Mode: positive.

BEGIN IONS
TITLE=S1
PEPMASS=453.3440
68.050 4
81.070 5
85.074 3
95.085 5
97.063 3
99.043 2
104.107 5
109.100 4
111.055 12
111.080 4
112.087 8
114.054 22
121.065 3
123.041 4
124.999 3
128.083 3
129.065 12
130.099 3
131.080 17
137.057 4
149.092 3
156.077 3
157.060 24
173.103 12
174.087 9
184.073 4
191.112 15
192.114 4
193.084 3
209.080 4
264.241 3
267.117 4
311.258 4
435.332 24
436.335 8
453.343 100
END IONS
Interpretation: Mass differences fit H2O to 435.332. Low-mass fragments fit 173.103 C6H13N4O2+, 157.060 C6H9N2O3+, 149.092 C5H13N2O3+, 121.065 C8H9O+, 114.054 C5H8NO2+, 112.087 C5H10N3+, 111.080 C7H11O+, 111.055 C5H7N2O+, 109.100 C8H13+, 104.107 C5H14NO+, 95.085 C7H11+, 81.070 C6H9+. Possible markers: 104.107 (choline). No confident formula. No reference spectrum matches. Eluted at 6.6 min.

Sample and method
Source given for the study: food metagenome
Mass spectrometer: maXis
Material: food and beverage
Method: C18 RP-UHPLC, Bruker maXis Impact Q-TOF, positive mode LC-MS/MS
Extract: ethanol
Project: Global Foodomics dataset 3500
Tags: food
